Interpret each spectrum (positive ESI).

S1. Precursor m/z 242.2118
strong (>30%): 242.2118 [C14H28NO2+ (precursor)]
medium (5-30%): 81.0702 [C6H9+] 83.0859 [C6H11+] 93.0700 [C7H9+] 95.0856 [C7H11+] 109.1013 [C8H13+] 133.1013 [C10H13+] 175.1485 [C13H19+ (loss of CH9NO2)] 210.1857 [C13H24NO+ (loss of CH4O)] 225.1848 [C14H25O2+ (loss of NH3)]
What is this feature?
Tentatively methyl (Z)-13-aminotridec-8-enoate, COC(=O)CCCCCCC=CCCCCN or a related isomer (C14H27NO2, [M+H]+). (p = 0.55). RT 333 s.
Ranked candidates for C14H27NO2 [M+H]+: methyl (Z)-13-aminotridec-8-enoate, COC(=O)CCCCCCC=CCCCCN 0.55; none of these 0.45

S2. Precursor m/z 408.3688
strong (>30%): 89.0599 133.0860 195.1229 [C8H19O5+] 363.3108 [C20H43O5+ (loss of C2H7N)]
medium (5-30%): 85.1012 [C6H13+] 177.1125 257.2468 319.2842 [C18H39O4+ (loss of C4H11NO)] 340.1599 408.3653 [C22H50NO5+ (precursor)]
What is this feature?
Tentatively 2-[2-[2-(2-tetradecoxyethoxy)ethoxy]ethoxy]ethanol, CCCCCCCCCCCCCCOCCOCCOCCOCCO or a related isomer (C22H46O5, [M+NH4]+). Likely class: Organooxygen compounds. (p = 0.70). RT 334 s.
Ranked candidates for C22H46O5 [M+NH4]+: 2-[2-[2-(2-tetradecoxyethoxy)ethoxy]ethoxy]ethanol, CCCCCCCCCCCCCCOCCOCCOCCOCCO 0.70; none of these 0.30

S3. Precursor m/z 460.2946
strong (>30%): 89.0599 [C4H9O2+] 133.0860 [C6H13O3+] 195.1229 [C8H19O5+] 363.3110 [C20H43O5+ (loss of H3NO3S)]
medium (5-30%): 85.1014 [C6H13+] 151.0967 [C6H15O4+] 177.1122 [C8H17O4+] 257.2480 [C16H33O2+]
weak (<5%): 97.1011 107.0705
Best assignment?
Likely CCCCCCCCCCCCOCCOCCOCCOCCOS(=O)(=O)O or a close isomer (C20H42O8S, [M+NH4]+). Likely class: Organic sulfuric acids and derivatives. (p = 0.75). RT 335 s.
Ranked candidates for C20H42O8S [M+NH4]+: CCCCCCCCCCCCOCCOCCOCCOCCOS(=O)(=O)O 0.75; none of these 0.25

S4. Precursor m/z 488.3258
strong (>30%): 89.0599 [C4H9O2+] 363.3112 [C20H43O5+] 408.3691
medium (5-30%): 133.0863 [C6H13O3+] 140.0683 195.1229 [C8H19O5+] 372.1696 419.1783
weak (<5%): 177.1124 [C8H17O4+] 401.1674
Identity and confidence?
Tentatively CCCCCCCCCCCCCCOCCOCCOCCOCCOS(=O)(=O)O or a related isomer (C22H46O8S, [M+NH4]+). Likely class: Organic sulfuric acids and derivatives. A better scan would help confirm this. (p = 0.64). RT 337 s.
Ranked candidates for C22H46O8S [M+NH4]+: CCCCCCCCCCCCCCOCCOCCOCCOCCOS(=O)(=O)O 0.64; none of these 0.36

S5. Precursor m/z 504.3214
strong (>30%): 89.0599 [C4H9O2+] 133.0861 [C6H13O3+] 407.3372 [C22H47O6+ (loss of H3NO3S)]
medium (5-30%): 85.1015 [C6H13+] 177.1124 [C8H17O4+] 239.1494 [C10H23O6+] 257.2469 [C16H33O2+]
weak (<5%): 111.1171 151.0968 [C6H15O4+] 195.1232 [C8H19O5+]
Best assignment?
Likely C12-alkyl-5-ethoxy-sulfate, CCCCCCCCCCCCOCCOCCOCCOCCOCCOS(=O)(=O)O or a close isomer (C22H46O9S, [M+NH4]+). Likely class: Organic sulfuric acids and derivatives. (p = 0.74). RT 338 s.
Ranked candidates for C22H46O9S [M+NH4]+: C12-alkyl-5-ethoxy-sulfate, CCCCCCCCCCCCOCCOCCOCCOCCOCCOS(=O)(=O)O 0.74; none of these 0.26

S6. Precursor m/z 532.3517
strong (>30%): 89.0599 [C4H9O2+] 407.3372 [C22H47O6+] 452.3951
medium (5-30%): 133.0861 [C6H13O3+] 177.1122 [C8H17O4+] 239.1489 257.2480 [C16H33O2+]
weak (<5%): 85.1014 [C6H13+] 301.2732 407.2817
What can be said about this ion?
Tentatively CCCCCCCCCCCCCCOCCOCCOCCOCCOCCOS(=O)(=O)O or a related isomer (C24H50O9S, [M+NH4]+). Likely class: Organic sulfuric acids and derivatives. A better scan would help confirm this. (p = 0.53). RT 339 s.
Ranked candidates for C24H50O9S [M+NH4]+: CCCCCCCCCCCCCCOCCOCCOCCOCCOCCOS(=O)(=O)O 0.53; none of these 0.47

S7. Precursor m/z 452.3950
strong (>30%): 89.0599 133.0860 239.1494 [C10H23O6+] 371.1632 407.3377 [C22H47O6+ (loss of C2H7N)]
medium (5-30%): 85.1014 [C6H13+] 111.1170 [C8H15+] 177.1122 257.2477 452.4011
Which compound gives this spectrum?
Tentatively CCCCCCCCCCCCCCOCCOCCOCCOCCOCCO or a related isomer (C24H50O6, [M+NH4]+). Likely class: Organooxygen compounds. (p = 0.68). RT 342 s.
Ranked candidates for C24H50O6 [M+NH4]+: CCCCCCCCCCCCCCOCCOCCOCCOCCOCCO 0.68; none of these 0.32

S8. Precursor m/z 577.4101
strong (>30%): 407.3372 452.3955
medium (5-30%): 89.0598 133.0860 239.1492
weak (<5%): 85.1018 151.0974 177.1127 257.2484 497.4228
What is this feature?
Fragments with one fitting formula: 89.0598 C4H9O2+. Tentative formulas, best first: C32H58NaO7+ (97% of fragment height). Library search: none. RT 342 s.

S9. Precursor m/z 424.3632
strong (>30%): 89.0599 133.0860
medium (5-30%): 85.1016 [C6H13+] 91.8894 177.1127 231.8543 239.1498 [C10H23O6+] 322.9073 386.8062 407.3376 [C22H47O6+ (loss of NH3)]
What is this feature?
Likely Laureth-5, CCCCCCCCCCCCOCCOCCOCCOCCOCCO or a close isomer (C22H46O6, [M+NH4]+). Likely class: Organooxygen compounds. (p = 0.80). RT 343 s.
Ranked candidates for C22H46O6 [M+NH4]+: Laureth-5, CCCCCCCCCCCCOCCOCCOCCOCCOCCO 0.80; none of these 0.20

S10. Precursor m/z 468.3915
strong (>30%): 89.0599 133.0862
medium (5-30%): 85.1014 [C6H13+] 87.0442 [C4H7O2+] 177.1127 239.1487 [C10H23O6+] 257.2477 [C16H33O2+] 283.1747 [C12H27O7+] 451.3630 [C24H51O7+ (loss of NH3)]
weak (<5%): 97.1014 [C7H13+]
What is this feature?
Likely formula C24H50O7 ([M+NH4]+, ion C24H54NO7+). Likely class: Organooxygen compounds. (p = 0.82). RT 343 s.
Ranked candidates for C24H50O7 [M+NH4]+: Hexaethylene glycol monododecyl ether, CCCCCCCCCCCCOCCOCCOCCOCCOCCOCCO 0.38; CCCCCCCCCCC(C)OCCOCCOCCOCCOCCOCCO (in silico) 0.05; none of these 0.57

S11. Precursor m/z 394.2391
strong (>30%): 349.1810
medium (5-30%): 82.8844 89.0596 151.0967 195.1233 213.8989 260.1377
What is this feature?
Mass differences fit C2H7N to 349.1810. Fragments with one fitting formula: 89.0596 C4H9O2+. Formula: undetermined. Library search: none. RT 345 s.

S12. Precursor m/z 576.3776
strong (>30%): 89.0599 [C4H9O2+] 451.3633 [C24H51O7+] 496.4217
medium (5-30%): 85.1013 [C6H13+] 133.0861 [C6H13O3+] 177.1129 [C8H17O4+] 257.2473 [C16H33O2+] 283.1754
weak (<5%): 97.1016 301.2724
Which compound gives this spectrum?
Likely formula C26H54O10S ([M+NH4]+, ion C26H58NO10S+). Likely class: Organic sulfuric acids and derivatives. A better scan would help confirm this. (p = 0.86). RT 346 s.
Ranked candidates for C26H54O10S [M+NH4]+: CCCCCCCCCCCCCCOCCOCCOCCOCCOCCOCCOS(=O)(=O)O 0.43; none of these 0.57

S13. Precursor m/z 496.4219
strong (>30%): 89.0598 133.0862 451.3635 [C24H51O7+ (loss of C2H7N)] 496.4218 [C26H58NO7+ (precursor)]
medium (5-30%): 85.1016 [C6H13+] 177.1130 197.1905 [C13H25O+] 257.2482 [C16H33O2+] 283.1750 [C12H27O7+] 371.1653
Identity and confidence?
Tentatively 3,6,9,12,15,18-Hexaoxadotriacontan-1-ol, CCCCCCCCCCCCCCOCCOCCOCCOCCOCCOCCO or a related isomer (C26H54O7, [M+NH4]+). Likely class: Organooxygen compounds. (p = 0.60). RT 348 s.
Ranked candidates for C26H54O7 [M+NH4]+: 3,6,9,12,15,18-Hexaoxadotriacontan-1-ol, CCCCCCCCCCCCCCOCCOCCOCCOCCOCCOCCO 0.60; none of these 0.40

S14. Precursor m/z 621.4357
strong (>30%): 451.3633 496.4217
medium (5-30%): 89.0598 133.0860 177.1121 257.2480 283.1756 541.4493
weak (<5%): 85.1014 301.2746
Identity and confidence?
Fragments with one fitting formula: 89.0598 C4H9O2+. Tentative formulas, best first: C34H62NaO8+ (90% of fragment height). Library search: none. RT 349 s.

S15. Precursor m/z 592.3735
strong (>30%): 89.0598 [C4H9O2+] 133.0860 [C6H13O3+] 495.3888 [C26H55O8+ (loss of H3NO3S)]
medium (5-30%): 85.1015 [C6H13+] 177.1128 [C8H17O4+] 257.2480 [C16H33O2+] 327.2018 [C14H31O8+] 512.4151
weak (<5%): 97.1015 [C7H13+] 495.4547
What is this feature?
Tentatively CCCCCCCCCCCCOCCOCCOCCOCCOCCOCCOCCOS(=O)(=O)O or a related isomer (C26H54O11S, [M+NH4]+). Likely class: Organic sulfuric acids and derivatives. (p = 0.57). RT 350 s.
Ranked candidates for C26H54O11S [M+NH4]+: CCCCCCCCCCCCOCCOCCOCCOCCOCCOCCOCCOS(=O)(=O)O 0.57; none of these 0.43

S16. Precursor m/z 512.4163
strong (>30%): 89.0599 [C4H9O2+] 133.0861 [C6H13O3+]
medium (5-30%): 85.1019 [C6H13+] 97.1021 [C7H13+] 111.1173 [C8H15+] 177.1128 [C8H17O4+] 257.2485 [C16H33O2+] 301.2761 327.2038 [C14H31O8+] 495.3914 [C26H55O8+ (loss of NH3)]
Best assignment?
Tentatively Dodecylheptaglycol, CCCCCCCCCCCCOCCOCCOCCOCCOCCOCCOCCO or a related isomer (C26H54O8, [M+NH4]+). Likely class: Organooxygen compounds. (p = 0.70). RT 352 s.
Ranked candidates for C26H54O8 [M+NH4]+: Dodecylheptaglycol, CCCCCCCCCCCCOCCOCCOCCOCCOCCOCCOCCO 0.70; none of these 0.30

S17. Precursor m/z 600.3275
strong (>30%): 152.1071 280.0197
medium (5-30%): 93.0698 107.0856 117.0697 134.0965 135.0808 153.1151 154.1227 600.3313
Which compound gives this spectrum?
Fragments with one fitting formula: 134.0965 C9H12N+, 107.0856 C8H11+. Formula: undetermined. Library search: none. RT 367 s.

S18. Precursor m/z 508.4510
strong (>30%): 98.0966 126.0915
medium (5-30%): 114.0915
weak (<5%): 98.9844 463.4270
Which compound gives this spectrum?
Tentative formulas, best first: C35H58NO+ (94% of fragment height); C28H63NO4P+ (100% of fragment height). The first would be C35H57NO as [M+H]+. Under C35H58NO+: fragments: 126.0915 C7H12NO+, 114.0915 C6H12NO+, 98.0966 C6H12N+. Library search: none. RT 368 s.

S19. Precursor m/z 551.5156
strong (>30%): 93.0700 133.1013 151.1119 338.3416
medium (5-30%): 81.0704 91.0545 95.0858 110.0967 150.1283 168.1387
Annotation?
Fragments with one fitting formula: 150.1283 C10H16N+, 133.1013 C10H13+, 110.0967 C7H12N+, 95.0858 C7H11+, 93.0700 C7H9+, 91.0545 C7H7+, 81.0704 C6H9+. Tentative formulas, best first: C34H67N2O3+ (97% of fragment height). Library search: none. RT 370 s.

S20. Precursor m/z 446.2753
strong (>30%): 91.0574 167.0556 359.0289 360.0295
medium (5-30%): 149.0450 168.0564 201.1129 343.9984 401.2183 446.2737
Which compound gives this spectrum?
Ion formula probably C22H40NO8+. A better scan would help confirm this. Much of the strong signal is not assigned to this ion. RT 374 s.

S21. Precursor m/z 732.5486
strong (>30%): 89.0598 [C4H9O2+] 133.0860 [C6H13O3+]
medium (5-30%): 87.0444 [C4H7O2+] 177.1118 [C8H17O4+] 547.3300 [C24H51O13+]
weak (<5%): 91.8897 131.0704 175.0972 525.9244 579.9329
What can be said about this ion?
Tentatively CCCCCCCCCCCCOCCOCCOCCOCCOCCOCCOCCOCCOCCOCCOCCOCCO or a related isomer (C36H74O13, [M+NH4]+). Likely class: Organooxygen compounds. (p = 0.58). RT 375 s.
Ranked candidates for C36H74O13 [M+NH4]+: CCCCCCCCCCCCOCCOCCOCCOCCOCCOCCOCCOCCOCCOCCOCCOCCO 0.58; CCCCCCCCCCCCC(O)COCCOCCOCCOCCOCCOCCOCCOCCOCCOCCOCCO 0.03; none of these 0.39

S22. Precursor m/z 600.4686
strong (>30%): 89.0598 [C4H9O2+] 133.0860 [C6H13O3+]
medium (5-30%): 87.0442 [C4H7O2+] 177.1124 [C8H17O4+] 415.2543 [C18H39O10+]
weak (<5%): 131.0704 221.1386 280.0186 327.2027 371.2267
What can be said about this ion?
Likely Polidocanol, CCCCCCCCCCCCOCCOCCOCCOCCOCCOCCOCCOCCOCCO or a close isomer (C30H62O10, [M+NH4]+). Likely class: Organooxygen compounds. (p = 0.86). RT 375 s.
Ranked candidates for C30H62O10 [M+NH4]+: Polidocanol, CCCCCCCCCCCCOCCOCCOCCOCCOCCOCCOCCOCCOCCO 0.86; none of these 0.14

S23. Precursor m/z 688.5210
strong (>30%): 89.0599 [C4H9O2+] 133.0861 [C6H13O3+]
medium (5-30%): 87.0444 [C4H7O2+] 177.1120 [C8H17O4+] 503.3080 [C22H47O12+] 547.4716
weak (<5%): 131.0707 175.0969 221.1392 532.3603
What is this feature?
Likely formula C34H70O12 ([M+NH4]+, ion C34H74NO12+). Likely class: Organooxygen compounds. (p = 0.88). RT 376 s.
Ranked candidates for C34H70O12 [M+NH4]+: CCCCCCCCCCCCOCCOCCOCCOCCOCCOCCOCCOCCOCCOCCOCCO 0.36; CCCCCCCCCCC(C)OCCOCCOCCOCCOCCOCCOCCOCCOCCOCCOCCO (in silico) 0.04; none of these 0.60

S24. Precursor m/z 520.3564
strong (>30%): 93.0700 [C7H9+] 133.1013 [C10H13+] 151.1120 [C10H15O+] 363.1724 [C20H28O4P+]
medium (5-30%): 91.0545 [C7H7+] 168.1386 [C10H18NO+] 251.0478 307.1099 [C16H20O4P+] 338.3414 [C22H44NO+] 419.2387 [C24H36O4P+]
What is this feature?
[M+NH4]+ of C30H47O4P; best candidate, uncertain: bis(2,4-ditert-butylphenyl) ethyl phosphate, CCOP(=O)(Oc1ccc(C(C)(C)C)cc1C(C)(C)C)Oc1ccc(C(C)(C)C)cc1C(C)(C)C. A better scan would help confirm this. (p = 0.66). RT 376 s.
Ranked candidates for C30H47O4P [M+NH4]+: bis(2,4-ditert-butylphenyl) ethyl phosphate, CCOP(=O)(Oc1ccc(C(C)(C)C)cc1C(C)(C)C)Oc1ccc(C(C)(C)C)cc1C(C)(C)C 0.66; none of these 0.34

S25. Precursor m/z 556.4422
strong (>30%): 89.0599 [C4H9O2+] 133.0861 [C6H13O3+]
medium (5-30%): 177.1124 [C8H17O4+] 371.2282 [C16H35O9+]
weak (<5%): 87.0442 131.0707 221.1392 239.1494 283.1747 327.2018
What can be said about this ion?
Likely Octaethylene glycol monododecyl ether, CCCCCCCCCCCCOCCOCCOCCOCCOCCOCCOCCOCCO or a close isomer (C28H58O9, [M+NH4]+). Likely class: Organooxygen compounds. (p = 0.75). RT 376 s.
Ranked candidates for C28H58O9 [M+NH4]+: Octaethylene glycol monododecyl ether, CCCCCCCCCCCCOCCOCCOCCOCCOCCOCCOCCOCCO 0.75; none of these 0.25

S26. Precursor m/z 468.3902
strong (>30%): 89.0598 133.0860 283.1754 [C12H27O7+]
medium (5-30%): 177.1123
weak (<5%): 87.0444 107.0705 151.0967 195.1230 [C8H19O5+] 221.1380 239.1494
Annotation?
Likely formula C24H50O7 ([M+NH4]+, ion C24H54NO7+). Likely class: Organooxygen compounds. (p = 0.77). RT 377 s.
Ranked candidates for C24H50O7 [M+NH4]+: Hexaethylene glycol monododecyl ether, CCCCCCCCCCCCOCCOCCOCCOCCOCCOCCO 0.14; CCCCCCCCCCC(C)OCCOCCOCCOCCOCCOCCO (in silico) 0.10; CC(C)CC(C)CC(CC(C)C)OCCOCCOCCOCCOCCOCCO 0.05; none of these 0.71

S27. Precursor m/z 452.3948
strong (>30%): 89.0598 133.0861 149.0236 239.1492 [C10H23O6+]
medium (5-30%): 151.0966 [C6H15O4+] 177.1121 195.1228 [C8H19O5+] 452.3934 [C24H54NO6+ (precursor)]
weak (<5%): 167.0347 239.1743
Annotation?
Likely CCCCCCCCCCCCCCOCCOCCOCCOCCOCCO or a close isomer (C24H50O6, [M+NH4]+). Likely class: Organooxygen compounds. (p = 0.73). RT 377 s.
Ranked candidates for C24H50O6 [M+NH4]+: CCCCCCCCCCCCCCOCCOCCOCCOCCOCCO 0.73; none of these 0.27

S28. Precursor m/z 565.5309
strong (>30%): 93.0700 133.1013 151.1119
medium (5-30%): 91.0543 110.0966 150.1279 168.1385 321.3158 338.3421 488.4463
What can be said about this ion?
Fragments with one fitting formula: 150.1279 C10H16N+, 133.1013 C10H13+, 110.0966 C7H12N+, 93.0700 C7H9+, 91.0543 C7H7+. Tentative formulas, best first: C35H69N2O3+ (100% of fragment height). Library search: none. RT 378 s.

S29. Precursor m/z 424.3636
strong (>30%): 89.0599 133.0860 239.1492 [C10H23O6+]
medium (5-30%): 151.0967 [C6H15O4+] 177.1123 195.1228 [C8H19O5+]
weak (<5%): 87.0442 107.0704
Annotation?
Likely Laureth-5, CCCCCCCCCCCCOCCOCCOCCOCCOCCO or a close isomer (C22H46O6, [M+NH4]+). Likely class: Organooxygen compounds. (p = 0.78). RT 378 s.
Ranked candidates for C22H46O6 [M+NH4]+: Laureth-5, CCCCCCCCCCCCOCCOCCOCCOCCOCCO 0.49; CCCCCCCCCCC(C)OCCOCCOCCOCCOCCO 0.17; CCCCCCCCCC(CC)OCCOCCOCCOCCOCCO 0.09; CCCCCCCC(CCCC)OCCOCCOCCOCCOCCO 0.04; none of these 0.21

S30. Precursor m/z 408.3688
strong (>30%): 89.0598 195.1229 [C8H19O5+]
medium (5-30%): 133.0861 177.1120 408.3679 [C22H50NO5+ (precursor)]
weak (<5%): 107.0707 149.0233 151.0968 [C6H15O4+] 315.3207 363.3118 [C20H43O5+ (loss of C2H7N)]
Best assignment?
Likely formula C22H46O5 ([M+NH4]+, ion C22H50NO5+). Likely class: Organooxygen compounds. (p = 0.84). RT 378 s.
Ranked candidates for C22H46O5 [M+NH4]+: 2-[2-[2-(2-tetradecoxyethoxy)ethoxy]ethoxy]ethanol, CCCCCCCCCCCCCCOCCOCCOCCOCCO 0.30; CCCCCCCCCCCCC(C)OCCOCCOCCOCCO (in silico) 0.03; none of these 0.67

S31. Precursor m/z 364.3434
strong (>30%): 89.0599 111.0443 129.0547 151.0967 [C6H15O4+] 201.1123
medium (5-30%): 101.0600 [C5H9O2+] 133.0863 147.0655
weak (<5%): 101.0541 337.3466
Annotation?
Likely formula C20H42O4 ([M+NH4]+, ion C20H46NO4+). Likely class: Organooxygen compounds. (p = 0.81). RT 378 s.
Ranked candidates for C20H42O4 [M+NH4]+: 2-[2-(2-tetradecoxyethoxy)ethoxy]ethanol, CCCCCCCCCCCCCCOCCOCCOCCO 0.46; 2-[2-(2-tetradecan-2-yloxyethoxy)ethoxy]ethanol, CCCCCCCCCCCCC(C)OCCOCCOCCO 0.11; none of these 0.43

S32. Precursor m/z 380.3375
strong (>30%): 89.0599 133.0860 195.1229 [C8H19O5+]
medium (5-30%): 107.0704 [C4H11O3+] 151.0966 [C6H15O4+] 177.1123
weak (<5%): 363.3098
What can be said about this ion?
Tentatively 3,6,9,12-Tetraoxatetracosan-1-ol, CCCCCCCCCCCCOCCOCCOCCOCCO or a related isomer (C20H42O5, [M+NH4]+). Likely class: Organooxygen compounds. (p = 0.69). RT 378 s.
Ranked candidates for C20H42O5 [M+NH4]+: 3,6,9,12-Tetraoxatetracosan-1-ol, CCCCCCCCCCCCOCCOCCOCCOCCO 0.69; 2-[2-[2-(2-dodecan-2-yloxyethoxy)ethoxy]ethoxy]ethanol, CCCCCCCCCCC(C)OCCOCCOCCOCCO 0.09; 2-[2-[2-(2-dodecan-3-yloxyethoxy)ethoxy]ethoxy]ethanol, CCCCCCCCCC(CC)OCCOCCOCCOCCO 0.06; none of these 0.16

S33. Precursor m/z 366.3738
strong (>30%): 81.0701 [C6H9+] 83.0858 [C6H11+] 95.0856 [C7H11+] 97.1013 [C7H13+] 109.1015 [C8H13+] 111.1171 [C8H15+] 135.1167 [C10H15+] 331.3358 [C24H43+ (loss of H2O + NH3)] 349.3469 [C24H45O+ (loss of NH3)] 366.3736 [C24H48NO+ (precursor)]
What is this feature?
Likely formula C24H47NO ([M+H]+, ion C24H48NO+). Likely class: Fatty Acyls. (p = 0.92). RT 379 s.

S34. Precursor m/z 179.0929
strong (>30%): 137.0823 [C6H9N4+ (loss of C2H2O)]
medium (5-30%): 95.0605 [C5H7N2+ (loss of C3H4N2O)] 110.0713 [C5H8N3+ (loss of C3H3NO)] 120.0555 [C6H6N3+ (loss of C2H5NO)] 138.1028 179.0932 [C8H11N4O+ (precursor)]
weak (<5%): 96.0557 [C4H6N3+ (loss of C4H5NO)] 136.0869 [C7H10N3+ (loss of HNCO)] 138.0664 [C6H8N3O+ (loss of C2H3N)] 162.1026
Which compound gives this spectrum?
Likely formula C8H10N4O ([M+H]+, ion C8H11N4O+). (p = 0.79). RT 380 s.
Ranked candidates for C8H10N4O [M+H]+: CC(=O)Nc1c(C#N)c(C)nn1C (in silico) 0.11; none of these 0.89

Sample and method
Acquired on: Q Exactive
Study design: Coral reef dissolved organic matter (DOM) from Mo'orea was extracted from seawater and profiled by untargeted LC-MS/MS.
Sample metadata: run type: blank; method: Q Exactive LC-MS/MS, PPL extract
Study: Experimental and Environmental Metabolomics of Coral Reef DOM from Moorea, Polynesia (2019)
